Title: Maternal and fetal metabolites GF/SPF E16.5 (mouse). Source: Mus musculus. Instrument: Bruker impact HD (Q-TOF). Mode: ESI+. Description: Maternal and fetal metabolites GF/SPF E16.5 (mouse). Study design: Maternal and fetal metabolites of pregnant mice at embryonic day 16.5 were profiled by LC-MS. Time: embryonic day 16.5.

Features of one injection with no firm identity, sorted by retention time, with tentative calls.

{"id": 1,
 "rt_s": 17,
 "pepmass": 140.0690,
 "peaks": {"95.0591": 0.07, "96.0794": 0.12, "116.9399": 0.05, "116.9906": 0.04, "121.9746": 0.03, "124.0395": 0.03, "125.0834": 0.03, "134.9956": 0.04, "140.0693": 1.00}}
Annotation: Neutral losses: CO2 to 96.0794.

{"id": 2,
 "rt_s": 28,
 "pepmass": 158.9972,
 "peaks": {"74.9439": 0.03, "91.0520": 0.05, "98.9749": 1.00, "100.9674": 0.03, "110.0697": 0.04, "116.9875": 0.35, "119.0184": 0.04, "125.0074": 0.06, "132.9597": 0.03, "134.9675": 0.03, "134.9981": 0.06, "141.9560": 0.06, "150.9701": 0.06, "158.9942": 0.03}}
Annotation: Reads as inorganic or metal-containing ion.

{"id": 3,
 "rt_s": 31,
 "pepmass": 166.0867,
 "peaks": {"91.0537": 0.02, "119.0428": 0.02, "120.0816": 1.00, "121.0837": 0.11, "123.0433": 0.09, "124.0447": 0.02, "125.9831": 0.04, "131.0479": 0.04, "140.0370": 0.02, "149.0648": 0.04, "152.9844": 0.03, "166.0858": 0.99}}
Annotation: Likely Phenylalanine, NC(Cc1ccccc1)C(=O)O (C9H11NO2, [M+H]+). A better scan would help confirm this.
Peak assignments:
- m/z 120.0816 C8H10N+ phenylalanine immonium
- m/z 166.0858 C9H12NO2+ (precursor)
Ranked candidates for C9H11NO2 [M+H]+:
- Phenylalanine, NC(Cc1ccccc1)C(=O)O, p=80%
- not listed, p=20%

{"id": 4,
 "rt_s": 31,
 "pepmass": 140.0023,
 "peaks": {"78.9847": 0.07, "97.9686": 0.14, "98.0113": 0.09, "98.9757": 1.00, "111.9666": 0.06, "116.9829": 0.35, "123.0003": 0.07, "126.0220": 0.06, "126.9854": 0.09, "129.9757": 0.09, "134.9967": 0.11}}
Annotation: Reads as inorganic or metal-containing ion.

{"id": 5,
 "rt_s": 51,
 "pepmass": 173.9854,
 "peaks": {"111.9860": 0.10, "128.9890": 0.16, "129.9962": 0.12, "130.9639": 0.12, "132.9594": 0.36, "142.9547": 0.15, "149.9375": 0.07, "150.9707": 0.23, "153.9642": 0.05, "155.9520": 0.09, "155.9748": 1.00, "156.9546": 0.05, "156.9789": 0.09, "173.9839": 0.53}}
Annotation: Neutral losses: H2O to 155.9748, CO2 to 129.9962. Ranked ion formulas (unconfirmed): C5H4NO4S+ (score 0.41, explains 24%).

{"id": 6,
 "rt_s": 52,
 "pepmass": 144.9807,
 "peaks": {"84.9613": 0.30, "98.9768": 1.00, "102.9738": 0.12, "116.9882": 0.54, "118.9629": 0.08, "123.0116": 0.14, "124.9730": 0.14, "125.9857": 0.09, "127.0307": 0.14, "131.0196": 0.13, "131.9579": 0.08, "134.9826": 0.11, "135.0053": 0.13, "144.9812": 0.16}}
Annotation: Reads as inorganic or metal-containing ion.

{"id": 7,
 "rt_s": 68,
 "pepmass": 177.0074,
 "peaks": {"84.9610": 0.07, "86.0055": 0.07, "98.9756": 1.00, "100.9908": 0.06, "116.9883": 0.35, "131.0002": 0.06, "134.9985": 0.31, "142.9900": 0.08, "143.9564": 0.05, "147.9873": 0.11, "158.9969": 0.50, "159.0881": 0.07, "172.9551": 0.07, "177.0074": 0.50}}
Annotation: Reads as inorganic or metal-containing ion.

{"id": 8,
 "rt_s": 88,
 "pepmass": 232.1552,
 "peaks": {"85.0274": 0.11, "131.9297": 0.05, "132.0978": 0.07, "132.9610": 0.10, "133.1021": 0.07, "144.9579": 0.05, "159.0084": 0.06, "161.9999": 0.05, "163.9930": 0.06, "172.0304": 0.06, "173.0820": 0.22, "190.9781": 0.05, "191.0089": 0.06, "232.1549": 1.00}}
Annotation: Best ion formula, uncertain: C11H22NO4+. A better scan would help confirm this.

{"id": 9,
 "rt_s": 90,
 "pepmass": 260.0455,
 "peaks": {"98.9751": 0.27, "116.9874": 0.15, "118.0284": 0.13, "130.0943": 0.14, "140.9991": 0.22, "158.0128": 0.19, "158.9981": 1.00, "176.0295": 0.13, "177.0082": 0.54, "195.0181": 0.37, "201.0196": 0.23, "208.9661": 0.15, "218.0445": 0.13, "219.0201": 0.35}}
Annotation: Likely calcium adduct ion: CaC8H14NO6+. A better scan would help confirm this.

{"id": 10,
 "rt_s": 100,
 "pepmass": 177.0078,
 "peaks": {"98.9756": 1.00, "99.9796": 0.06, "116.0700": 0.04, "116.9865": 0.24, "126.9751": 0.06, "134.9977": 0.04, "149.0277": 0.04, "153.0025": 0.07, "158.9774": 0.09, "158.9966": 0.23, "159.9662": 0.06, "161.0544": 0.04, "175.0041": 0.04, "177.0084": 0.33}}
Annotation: Reads as inorganic or metal-containing ion.

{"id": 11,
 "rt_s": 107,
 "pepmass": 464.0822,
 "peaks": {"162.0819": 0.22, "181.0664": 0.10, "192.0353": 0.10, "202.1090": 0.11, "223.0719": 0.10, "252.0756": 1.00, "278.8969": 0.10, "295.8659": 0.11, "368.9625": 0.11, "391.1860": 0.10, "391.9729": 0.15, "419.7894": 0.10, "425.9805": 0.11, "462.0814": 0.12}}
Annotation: Likely N(6)-(1,2-dicarboxyethyl)-AMP, O=C(O)CC(Nc1ncnc2c1ncn2C1OC(COP(=O)(O)O)C(O)C1O)C(=O)O (C14H18N5O11P, [M+H]+).
Peak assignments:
- m/z 223.0719 C10H11N2O4+
- m/z 252.0756 C7H15N3O5P+
Ranked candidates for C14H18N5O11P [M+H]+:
- N(6)-(1,2-dicarboxyethyl)-AMP, O=C(O)CC(Nc1ncnc2c1ncn2C1OC(COP(=O)(O)O)C(O)C1O)C(=O)O, p=79%
- not listed, p=21%

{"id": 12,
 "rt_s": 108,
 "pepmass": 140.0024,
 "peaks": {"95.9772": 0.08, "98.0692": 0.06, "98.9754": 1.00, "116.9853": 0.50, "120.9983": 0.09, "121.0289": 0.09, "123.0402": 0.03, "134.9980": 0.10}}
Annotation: Reads as inorganic or metal-containing ion.

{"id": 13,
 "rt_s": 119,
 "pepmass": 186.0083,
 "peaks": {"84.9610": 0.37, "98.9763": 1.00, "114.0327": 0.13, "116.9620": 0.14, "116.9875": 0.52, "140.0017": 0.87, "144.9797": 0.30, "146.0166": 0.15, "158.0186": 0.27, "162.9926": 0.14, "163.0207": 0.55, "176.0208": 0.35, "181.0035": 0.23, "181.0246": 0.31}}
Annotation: Likely calcium adduct ion: CaC6H7N2ONa+.

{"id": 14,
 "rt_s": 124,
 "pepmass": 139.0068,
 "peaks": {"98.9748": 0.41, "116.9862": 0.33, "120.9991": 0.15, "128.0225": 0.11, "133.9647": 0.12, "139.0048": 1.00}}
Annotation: Reads as inorganic or metal-containing ion. A better scan would help confirm this.

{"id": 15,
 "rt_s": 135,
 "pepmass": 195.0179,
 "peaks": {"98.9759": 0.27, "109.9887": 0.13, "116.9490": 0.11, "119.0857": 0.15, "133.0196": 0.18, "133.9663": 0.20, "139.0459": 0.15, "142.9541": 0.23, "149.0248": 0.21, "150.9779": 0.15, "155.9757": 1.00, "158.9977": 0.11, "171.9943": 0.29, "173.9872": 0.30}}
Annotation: Reads as inorganic or metal-containing ion. A better scan would help confirm this.

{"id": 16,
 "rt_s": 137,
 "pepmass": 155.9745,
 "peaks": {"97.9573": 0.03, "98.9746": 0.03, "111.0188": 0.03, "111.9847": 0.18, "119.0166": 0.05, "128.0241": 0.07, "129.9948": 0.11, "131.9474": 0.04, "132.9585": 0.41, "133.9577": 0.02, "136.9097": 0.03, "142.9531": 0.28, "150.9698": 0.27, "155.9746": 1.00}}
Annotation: Reads as inorganic or metal-containing ion.

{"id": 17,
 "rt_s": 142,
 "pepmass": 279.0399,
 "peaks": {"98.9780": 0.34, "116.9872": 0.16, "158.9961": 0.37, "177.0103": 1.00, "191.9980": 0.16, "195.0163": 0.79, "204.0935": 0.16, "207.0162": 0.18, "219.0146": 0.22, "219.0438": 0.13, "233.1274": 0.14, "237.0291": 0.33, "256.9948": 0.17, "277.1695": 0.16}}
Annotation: Neutral losses: C2H2O to 237.0291, C6H10O5 to 116.9872.

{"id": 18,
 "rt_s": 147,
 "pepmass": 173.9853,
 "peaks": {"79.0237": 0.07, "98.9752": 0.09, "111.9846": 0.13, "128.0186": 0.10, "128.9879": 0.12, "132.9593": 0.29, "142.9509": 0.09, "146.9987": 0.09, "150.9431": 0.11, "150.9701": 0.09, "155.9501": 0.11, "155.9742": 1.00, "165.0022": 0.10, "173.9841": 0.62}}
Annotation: Reads as inorganic or metal-containing ion.

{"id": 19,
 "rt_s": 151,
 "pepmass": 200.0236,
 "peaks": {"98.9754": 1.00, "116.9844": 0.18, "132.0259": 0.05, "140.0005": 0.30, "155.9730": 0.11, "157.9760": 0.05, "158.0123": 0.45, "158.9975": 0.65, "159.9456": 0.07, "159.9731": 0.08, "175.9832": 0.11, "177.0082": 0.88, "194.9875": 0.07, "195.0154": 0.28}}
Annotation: Likely calcium adduct ion: CaC6H10NO4+.

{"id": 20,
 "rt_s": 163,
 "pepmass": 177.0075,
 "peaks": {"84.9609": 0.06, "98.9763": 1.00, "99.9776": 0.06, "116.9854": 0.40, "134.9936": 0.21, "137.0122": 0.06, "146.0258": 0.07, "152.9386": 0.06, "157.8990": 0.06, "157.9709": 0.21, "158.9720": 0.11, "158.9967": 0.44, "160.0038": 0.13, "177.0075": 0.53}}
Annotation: Reads as inorganic or metal-containing ion.

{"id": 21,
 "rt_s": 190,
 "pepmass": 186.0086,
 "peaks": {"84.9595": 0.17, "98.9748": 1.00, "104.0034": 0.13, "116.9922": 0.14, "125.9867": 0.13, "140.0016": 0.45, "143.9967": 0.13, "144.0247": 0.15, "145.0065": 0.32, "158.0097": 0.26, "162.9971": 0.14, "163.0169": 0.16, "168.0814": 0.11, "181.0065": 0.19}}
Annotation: Likely calcium adduct ion: CaC6H7N2ONa+. A better scan would help confirm this.

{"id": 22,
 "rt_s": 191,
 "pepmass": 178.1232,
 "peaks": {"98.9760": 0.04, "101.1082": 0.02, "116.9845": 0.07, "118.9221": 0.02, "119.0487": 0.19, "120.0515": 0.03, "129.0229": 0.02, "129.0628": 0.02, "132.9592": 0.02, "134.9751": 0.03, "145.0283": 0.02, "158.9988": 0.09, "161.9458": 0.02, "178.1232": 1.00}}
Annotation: Best ion formula, uncertain: C11H16NO+.

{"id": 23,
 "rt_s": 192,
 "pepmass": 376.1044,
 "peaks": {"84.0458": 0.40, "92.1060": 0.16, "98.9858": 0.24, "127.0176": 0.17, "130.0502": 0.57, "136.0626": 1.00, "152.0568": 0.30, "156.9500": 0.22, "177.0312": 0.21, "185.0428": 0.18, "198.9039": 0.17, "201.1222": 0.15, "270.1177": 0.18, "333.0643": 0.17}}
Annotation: Unknown.

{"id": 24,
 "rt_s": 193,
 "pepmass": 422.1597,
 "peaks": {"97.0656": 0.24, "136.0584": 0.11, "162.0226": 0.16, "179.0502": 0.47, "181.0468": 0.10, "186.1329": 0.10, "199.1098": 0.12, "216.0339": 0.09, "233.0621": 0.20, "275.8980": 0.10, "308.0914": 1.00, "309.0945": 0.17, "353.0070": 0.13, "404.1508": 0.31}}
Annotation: Neutral losses: H2O to 404.1508.

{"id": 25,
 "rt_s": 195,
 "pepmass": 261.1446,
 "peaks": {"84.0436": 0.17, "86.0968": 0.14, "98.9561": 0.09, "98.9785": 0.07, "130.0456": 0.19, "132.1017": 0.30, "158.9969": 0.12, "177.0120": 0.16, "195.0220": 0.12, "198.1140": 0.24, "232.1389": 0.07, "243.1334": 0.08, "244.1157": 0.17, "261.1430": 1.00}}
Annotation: Neutral losses: C5H7NO3 to 132.1017.

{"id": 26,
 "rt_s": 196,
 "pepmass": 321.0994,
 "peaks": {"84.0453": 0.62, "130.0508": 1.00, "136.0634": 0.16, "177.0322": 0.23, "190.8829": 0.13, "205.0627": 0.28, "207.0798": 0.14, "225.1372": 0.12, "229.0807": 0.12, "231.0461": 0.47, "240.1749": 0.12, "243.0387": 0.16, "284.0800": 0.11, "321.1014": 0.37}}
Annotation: No confident match or formula.

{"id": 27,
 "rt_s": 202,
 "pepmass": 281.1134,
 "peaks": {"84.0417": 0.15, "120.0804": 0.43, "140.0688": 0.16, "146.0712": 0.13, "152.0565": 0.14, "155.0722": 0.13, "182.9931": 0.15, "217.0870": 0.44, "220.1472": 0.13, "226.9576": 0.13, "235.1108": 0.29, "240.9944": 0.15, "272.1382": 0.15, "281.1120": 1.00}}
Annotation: Unassigned.

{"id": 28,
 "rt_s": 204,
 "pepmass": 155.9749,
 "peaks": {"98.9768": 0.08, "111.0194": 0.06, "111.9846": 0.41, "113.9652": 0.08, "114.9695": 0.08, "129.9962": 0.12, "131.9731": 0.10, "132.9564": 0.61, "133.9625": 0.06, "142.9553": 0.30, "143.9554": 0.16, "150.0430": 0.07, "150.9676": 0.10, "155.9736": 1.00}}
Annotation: Reads as inorganic or metal-containing ion.

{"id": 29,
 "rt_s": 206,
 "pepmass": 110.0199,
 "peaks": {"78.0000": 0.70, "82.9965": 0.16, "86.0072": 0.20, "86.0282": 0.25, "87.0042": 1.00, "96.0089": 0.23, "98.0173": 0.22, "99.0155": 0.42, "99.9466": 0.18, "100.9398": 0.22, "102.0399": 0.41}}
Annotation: Likely magnesium adduct ion: MgC2H4N3O+. A better scan would help confirm this.
